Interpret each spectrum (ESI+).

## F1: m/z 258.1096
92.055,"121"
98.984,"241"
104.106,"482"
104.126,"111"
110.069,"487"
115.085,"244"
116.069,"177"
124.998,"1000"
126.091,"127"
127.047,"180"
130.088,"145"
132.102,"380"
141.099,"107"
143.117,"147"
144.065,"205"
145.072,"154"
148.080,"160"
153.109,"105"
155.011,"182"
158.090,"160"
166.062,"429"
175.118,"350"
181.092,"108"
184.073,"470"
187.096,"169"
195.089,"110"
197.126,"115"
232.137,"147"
Ion formula probably C8H21NO6P+. Retention time: 26 s.

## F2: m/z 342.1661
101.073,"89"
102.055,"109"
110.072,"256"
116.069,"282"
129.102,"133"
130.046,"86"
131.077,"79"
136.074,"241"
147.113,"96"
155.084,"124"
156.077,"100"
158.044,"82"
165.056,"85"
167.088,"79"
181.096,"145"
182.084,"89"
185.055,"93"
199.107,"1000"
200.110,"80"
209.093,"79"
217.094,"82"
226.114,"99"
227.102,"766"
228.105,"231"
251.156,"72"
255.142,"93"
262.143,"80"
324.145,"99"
Ion C15H24N3O6+, likely [M+H]+ of C15H23N3O6; structure open. A better scan would help confirm this. Retention time: 28 s.
Chance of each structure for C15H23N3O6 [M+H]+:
Pro-Glu-Pro, O=C(O)CCC(NC(=O)C1CCCN1)C(=O)N1CCCC1C(=O)O 0.16
something else 0.84
Assigned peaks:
102.055 = C4H8NO2+
110.072 = C5H8N3+
116.069 = C5H10NO2+
136.074 = C8H10NO+
147.113 = C6H15N2O2+ loss of C9H9NO4
155.084 = C12H11+ loss of C3H13N3O6
156.077 = C6H10N3O2+ loss of C9H14O4
158.044 = C6H8NO4+ loss of C9H16N2O2
181.096 = C9H13N2O2+ loss of C6H11NO4
185.055 = C7H9N2O4+ loss of C8H15NO2
199.107 = C9H15N2O3+ loss of C6H9NO3
209.093 = C10H13N2O3+ loss of C5H11NO3
227.102 = C10H15N2O4+ loss of C5H9NO2

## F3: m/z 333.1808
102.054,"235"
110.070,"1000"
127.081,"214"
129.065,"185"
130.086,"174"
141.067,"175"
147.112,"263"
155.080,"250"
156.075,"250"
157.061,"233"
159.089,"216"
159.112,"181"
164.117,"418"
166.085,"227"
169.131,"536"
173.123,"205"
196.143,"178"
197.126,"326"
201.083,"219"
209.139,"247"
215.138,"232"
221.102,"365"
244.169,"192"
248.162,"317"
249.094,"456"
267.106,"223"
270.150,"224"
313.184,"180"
By mass alone: 147.112 C6H15N2O2+, 102.054 C4H8NO2+. Retention time: 38 s.

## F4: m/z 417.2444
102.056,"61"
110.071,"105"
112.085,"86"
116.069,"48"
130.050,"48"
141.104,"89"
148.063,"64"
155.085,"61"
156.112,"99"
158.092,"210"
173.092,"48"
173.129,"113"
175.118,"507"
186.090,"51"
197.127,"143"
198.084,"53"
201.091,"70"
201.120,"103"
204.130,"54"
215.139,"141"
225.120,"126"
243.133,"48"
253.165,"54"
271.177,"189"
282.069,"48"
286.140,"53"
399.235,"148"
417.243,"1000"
Ion formula probably C17H33N6O6+. Retention time: 44 s.
Chance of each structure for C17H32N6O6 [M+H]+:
glutamylisoleucylarginine, CCC(C)C(NC(=O)C(N)CCC(=O)O)C(=O)NC(CCCN=C(N)N)C(=O)O 0.34
CC(C)CC(NC(=O)CCC(N)C(=O)O)C(=O)NC(CCCN=C(N)N)C(=O)O 0.07
something else 0.59
Assigned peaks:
102.056 = C4H8NO2+
110.071 = C5H8N3+
130.050 = C5H8NO3+
155.085 = C12H11+
156.112 = C7H14N3O+
158.092 = C6H12N3O2+
173.092 = C7H13N2O3+
173.129 = C8H17N2O2+
175.118 = C6H15N4O2+
186.090 = C12H12NO+
197.127 = C10H17N2O2+
201.091 = C13H13O2+
215.139 = C10H19N2O3+
243.133 = C11H19N2O4+ loss of C6H14N4O2
399.235 = C17H31N6O5+ loss of H2O
417.243 = C17H33N6O6+ (precursor)

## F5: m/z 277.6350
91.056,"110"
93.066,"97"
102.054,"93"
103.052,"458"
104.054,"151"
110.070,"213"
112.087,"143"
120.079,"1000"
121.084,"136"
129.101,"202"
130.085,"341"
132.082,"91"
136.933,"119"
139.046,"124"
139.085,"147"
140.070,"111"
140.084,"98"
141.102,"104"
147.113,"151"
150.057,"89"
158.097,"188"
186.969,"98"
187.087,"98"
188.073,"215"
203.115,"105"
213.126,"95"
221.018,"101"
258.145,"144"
Not annotated. Retention time: 44 s.

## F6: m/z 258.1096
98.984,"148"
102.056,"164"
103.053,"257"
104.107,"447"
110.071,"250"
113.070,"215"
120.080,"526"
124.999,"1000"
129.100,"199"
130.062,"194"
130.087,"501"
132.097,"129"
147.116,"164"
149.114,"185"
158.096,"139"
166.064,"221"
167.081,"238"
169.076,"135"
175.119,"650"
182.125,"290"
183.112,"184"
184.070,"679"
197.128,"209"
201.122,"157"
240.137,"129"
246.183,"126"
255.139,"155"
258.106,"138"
Ion formula probably C8H21NO6P+. Retention time: 44 s.
Assigned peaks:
98.984 = H4O4P+ loss of C8H17NO2
102.056 = C4H8NO2+ loss of C4H13O4P
103.053 = C8H7+ loss of H14NO6P
104.107 = C5H14NO+ loss of C3H7O5P
124.999 = C2H6O4P+ loss of C6H15NO2
130.087 = C6H12NO2+ loss of C2H9O4P
183.112 = C7H20O3P+ loss of CHNO3
258.106 = C8H21NO6P+ (precursor)

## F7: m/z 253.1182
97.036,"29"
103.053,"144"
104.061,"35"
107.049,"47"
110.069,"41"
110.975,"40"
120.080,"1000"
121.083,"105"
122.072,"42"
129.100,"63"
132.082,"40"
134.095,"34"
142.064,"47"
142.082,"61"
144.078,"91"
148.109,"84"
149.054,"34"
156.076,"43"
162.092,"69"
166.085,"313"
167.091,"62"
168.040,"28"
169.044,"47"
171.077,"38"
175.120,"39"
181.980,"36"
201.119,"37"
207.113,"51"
Tentatively Ser-phe, NC(CO)C(=O)NC(Cc1ccccc1)C(=O)O or a related isomer (C12H16N2O4, [M+H]+). Class: Carboxylic acids and derivatives. Retention time: 49 s.
Chance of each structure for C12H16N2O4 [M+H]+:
Ser-phe, NC(CO)C(=O)NC(Cc1ccccc1)C(=O)O 0.63
something else 0.37
Assigned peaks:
103.053 = C8H7+ loss of C4H10N2O4
107.049 = C7H7O+ loss of C5H10N2O3
142.064 = C10H8N+ loss of C2H9NO4
162.092 = C10H12NO+ loss of C2H5NO3
166.085 = C9H12NO2+ loss of C3H5NO2
207.113 = C11H15N2O2+ loss of CH2O2

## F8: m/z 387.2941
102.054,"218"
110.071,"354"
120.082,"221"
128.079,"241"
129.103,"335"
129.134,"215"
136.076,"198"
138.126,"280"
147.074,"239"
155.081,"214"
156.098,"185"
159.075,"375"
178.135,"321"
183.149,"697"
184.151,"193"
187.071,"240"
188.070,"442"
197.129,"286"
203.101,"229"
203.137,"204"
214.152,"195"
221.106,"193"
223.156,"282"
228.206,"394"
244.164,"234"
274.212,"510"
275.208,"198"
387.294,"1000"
By mass alone: 102.054 C4H8NO2+. Retention time: 52 s.

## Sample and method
Organism or sample type: Mus musculus
Acquired on: maXis
Preparation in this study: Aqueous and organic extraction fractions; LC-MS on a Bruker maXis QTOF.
Extract: aqueous
Title: Mouse dataset
Repository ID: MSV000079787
